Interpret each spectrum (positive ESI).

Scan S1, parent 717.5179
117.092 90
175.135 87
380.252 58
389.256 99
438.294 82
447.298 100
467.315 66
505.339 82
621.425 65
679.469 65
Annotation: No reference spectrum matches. Candidate ion formulas, none certain: C38H74N2O8P+ (82% of fragment height). Eluted at 556 s.

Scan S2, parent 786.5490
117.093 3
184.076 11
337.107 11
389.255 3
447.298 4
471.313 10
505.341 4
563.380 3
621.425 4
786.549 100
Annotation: Best ion formula, uncertain: C44H78NNaO7P+. Another ion of the same compound would help confirm this. Eluted at 577 s.
Fragment ions: 117.093 C6H13O2+; 184.076 C12H10NO+; 786.549 C44H78NNaO7P+ precursor

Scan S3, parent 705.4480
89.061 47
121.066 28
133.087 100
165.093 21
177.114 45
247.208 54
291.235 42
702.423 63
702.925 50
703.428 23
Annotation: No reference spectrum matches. Formula: undetermined. Fragments with one fitting formula: 89.061 C4H9O2+. Possible markers: 89.061 (polyethylene glycol unit). Eluted at 418 s.

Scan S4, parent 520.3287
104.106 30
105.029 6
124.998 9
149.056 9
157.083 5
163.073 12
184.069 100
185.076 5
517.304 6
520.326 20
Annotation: Best ion formula, uncertain: C24H50NNaO7P+. What was isolated is the M+2 isotope of that ion. Eluted at 382 s.

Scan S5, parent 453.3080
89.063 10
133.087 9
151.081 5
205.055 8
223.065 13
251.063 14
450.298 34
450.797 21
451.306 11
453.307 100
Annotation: Best ion formula, uncertain: C22H45O9+. The call may need more than this one scan. Eluted at 439 s.

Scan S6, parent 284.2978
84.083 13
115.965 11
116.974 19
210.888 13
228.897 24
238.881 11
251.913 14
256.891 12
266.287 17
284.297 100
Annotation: C18H38NO+; most likely C18H37NO as [M+H]+. No structure assigned. Much of the strong signal is not assigned to this ion. Eluted at 558 s.

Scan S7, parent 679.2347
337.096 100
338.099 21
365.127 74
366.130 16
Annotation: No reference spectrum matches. Candidate ion formulas, none certain: C34H40NaO13+ (100% of fragment height). Eluted at 394 s.

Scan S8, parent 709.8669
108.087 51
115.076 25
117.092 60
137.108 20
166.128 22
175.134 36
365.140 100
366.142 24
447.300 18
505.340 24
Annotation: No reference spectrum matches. Formula: undetermined. Fragments with one fitting formula: 137.108 C8H13N2+. Eluted at 572 s.

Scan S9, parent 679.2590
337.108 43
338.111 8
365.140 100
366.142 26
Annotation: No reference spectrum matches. Candidate ion formulas, none certain: C33H43O15+ (97% of fragment height); C31H44NaO15+ (97% of fragment height). Eluted at 562 s.

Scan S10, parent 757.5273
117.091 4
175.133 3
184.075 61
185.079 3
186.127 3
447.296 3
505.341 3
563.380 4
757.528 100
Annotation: Best ion formula, uncertain: C42H75N2NaO6P+. Another ion of the same compound would help confirm this. Eluted at 564 s.
Fragment ions: 117.091 C6H13O2+; 175.133 C9H19O3+; 757.528 C42H75N2NaO6P+ precursor

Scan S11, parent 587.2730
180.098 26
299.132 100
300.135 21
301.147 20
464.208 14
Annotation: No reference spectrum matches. Candidate ion formulas, none certain: C28H43O13+ (97% of fragment height). Eluted at 390 s.

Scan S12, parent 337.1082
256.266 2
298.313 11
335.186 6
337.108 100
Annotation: Best ion formula, uncertain: C18H18NaO5+. This scan alone may not settle the call. Eluted at 547 s.

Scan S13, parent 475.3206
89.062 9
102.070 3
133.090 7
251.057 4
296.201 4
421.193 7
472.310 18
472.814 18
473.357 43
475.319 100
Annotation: Best ion formula, uncertain: C27H43N2O5+. The call may need more than this one scan. Eluted at 438 s.

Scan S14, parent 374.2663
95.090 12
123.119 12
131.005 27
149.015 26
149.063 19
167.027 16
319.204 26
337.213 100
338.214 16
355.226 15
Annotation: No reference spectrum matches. Formula: undetermined. Eluted at 461 s.

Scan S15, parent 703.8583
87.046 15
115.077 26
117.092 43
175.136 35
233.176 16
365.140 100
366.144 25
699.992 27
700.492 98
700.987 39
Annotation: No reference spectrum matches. Formula: undetermined. Fragments with one fitting formula: 117.092 C6H13O2+, 115.077 C6H11O2+. Eluted at 539 s.

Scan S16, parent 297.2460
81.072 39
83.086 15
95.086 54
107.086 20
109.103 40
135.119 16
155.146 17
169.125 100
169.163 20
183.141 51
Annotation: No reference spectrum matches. Formula: undetermined. Fragments with one fitting formula: 109.103 C8H13+, 107.086 C8H11+, 95.086 C7H11+, 83.086 C6H11+. Eluted at 424 s.

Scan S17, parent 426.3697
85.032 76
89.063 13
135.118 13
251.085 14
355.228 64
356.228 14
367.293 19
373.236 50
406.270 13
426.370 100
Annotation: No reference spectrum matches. Formula: undetermined. Fragments with one fitting formula: 135.118 C10H15+. Eluted at 443 s.

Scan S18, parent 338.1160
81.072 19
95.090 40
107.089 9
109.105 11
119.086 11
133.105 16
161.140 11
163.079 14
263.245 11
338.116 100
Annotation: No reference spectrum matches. Formula: undetermined. Fragments with one fitting formula: 161.140 C6H17N4O+, 119.086 C9H11+. Eluted at 459 s.

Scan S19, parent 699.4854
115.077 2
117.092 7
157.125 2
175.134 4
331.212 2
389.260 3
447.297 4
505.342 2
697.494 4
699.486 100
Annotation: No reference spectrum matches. Formula: undetermined. Fragments with one fitting formula: 117.092 C6H13O2+. Eluted at 541 s.

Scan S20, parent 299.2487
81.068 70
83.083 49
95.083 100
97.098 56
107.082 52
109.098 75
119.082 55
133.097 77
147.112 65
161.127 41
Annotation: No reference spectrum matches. Formula: undetermined. Eluted at 405 s.

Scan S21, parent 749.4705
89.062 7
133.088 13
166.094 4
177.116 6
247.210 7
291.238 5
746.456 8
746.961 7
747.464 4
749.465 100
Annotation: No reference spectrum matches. Formula: undetermined. Eluted at 419 s.

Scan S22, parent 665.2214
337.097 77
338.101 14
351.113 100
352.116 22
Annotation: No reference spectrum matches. Candidate ion formulas, none certain: C35H37O13+ (97% of fragment height). Eluted at 383 s.

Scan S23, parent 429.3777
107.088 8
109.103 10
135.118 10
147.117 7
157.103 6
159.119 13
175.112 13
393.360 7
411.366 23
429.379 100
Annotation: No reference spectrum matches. Formula: undetermined. Mass differences fit H2O to 411.366, 2 H2O to 393.360. Fragments with one fitting formula: 147.117 C11H15+, 135.118 C10H15+, 109.103 C8H13+. Eluted at 565 s.

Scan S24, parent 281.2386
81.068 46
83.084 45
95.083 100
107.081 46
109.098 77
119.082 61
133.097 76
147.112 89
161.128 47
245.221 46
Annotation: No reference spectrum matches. Formula: undetermined. Eluted at 404 s.

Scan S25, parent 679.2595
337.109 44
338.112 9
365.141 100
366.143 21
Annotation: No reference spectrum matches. Candidate ion formulas, none certain: C33H43O15+ (91% of fragment height). Eluted at 525 s.

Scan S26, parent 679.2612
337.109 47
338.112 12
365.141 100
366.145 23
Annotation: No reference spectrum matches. Candidate ion formulas, none certain: C33H43O15+ (96% of fragment height). Eluted at 526 s.

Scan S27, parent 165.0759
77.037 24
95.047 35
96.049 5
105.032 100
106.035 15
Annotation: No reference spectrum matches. Candidate ion formulas, none certain: C7H9N4O+ (70% of fragment height). Eluted at 408 s.

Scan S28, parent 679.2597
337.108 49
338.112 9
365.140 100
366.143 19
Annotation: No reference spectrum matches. Candidate ion formulas, none certain: C33H43O15+ (88% of fragment height). Eluted at 540 s.

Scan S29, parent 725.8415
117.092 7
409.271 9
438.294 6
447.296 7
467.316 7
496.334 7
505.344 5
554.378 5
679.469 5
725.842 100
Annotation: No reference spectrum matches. Formula: undetermined. Fragments with one fitting formula: 117.092 C6H13O2+. Eluted at 544 s.

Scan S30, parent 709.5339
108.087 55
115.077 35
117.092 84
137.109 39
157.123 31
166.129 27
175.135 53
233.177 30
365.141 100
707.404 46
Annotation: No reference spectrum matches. Formula: undetermined. Fragments with one fitting formula: 137.109 C8H13N2+, 117.092 C6H13O2+, 115.077 C6H11O2+. Eluted at 553 s.

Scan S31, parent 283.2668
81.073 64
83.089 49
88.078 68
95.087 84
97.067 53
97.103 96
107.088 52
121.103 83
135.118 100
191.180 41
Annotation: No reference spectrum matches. Formula: undetermined. Fragments with one fitting formula: 97.103 C7H13+. Eluted at 515 s.

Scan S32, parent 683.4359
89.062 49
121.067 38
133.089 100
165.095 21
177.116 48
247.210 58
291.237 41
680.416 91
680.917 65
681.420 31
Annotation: Best ion formula, uncertain: C35H64NaO11+. This scan alone may not settle the call. Eluted at 419 s.

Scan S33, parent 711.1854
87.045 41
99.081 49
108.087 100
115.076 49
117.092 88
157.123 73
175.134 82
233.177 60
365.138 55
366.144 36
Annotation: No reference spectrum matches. Formula: undetermined. Fragments with one fitting formula: 87.045 C4H7O2+. Eluted at 575 s.

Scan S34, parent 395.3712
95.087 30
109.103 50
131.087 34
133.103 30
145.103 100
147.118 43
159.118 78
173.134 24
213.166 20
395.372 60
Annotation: Best ion formula, uncertain: C29H47+. Likely class: Steroids and steroid derivatives. Eluted at 557 s.
Fragment ions: 95.087 C7H11+; 109.103 C8H13+; 131.087 C10H11+; 133.103 C10H13+; 147.118 C11H15+; 159.118 C12H15+; 173.134 C13H17+; 395.372 C29H47+ precursor
Candidates, with the chance of each: Ikshusterol, CCC(CCC(C)C1CCC2C3C(O)C=C4CC(O)CCC4(C)C3CCC12C)C(C)C as [M+H-2H2O]+, p=19%; Stigmast-4-ene-3,6-diol, CCC(CCC(C)C1CCC2C3CC(O)C4=CC(O)CCC4(C)C3CCC12C)C(C)C as [M+H-2H2O]+, p=4%; CCC(CCC(C)C1CCC2C3C=CC4=CC=CCC4(C)C3CCC12C)C(C)C as [M+H]+, p=4%; something else, p=73%

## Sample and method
Organism: Homo sapiens
Acquired on: maXis
Preparation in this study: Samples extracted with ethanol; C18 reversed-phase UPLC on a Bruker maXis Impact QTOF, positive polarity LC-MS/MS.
Clinical group: healthy late preterm infant
Material: feces
Method: C18 RP-UPLC maXis Impact positive mode
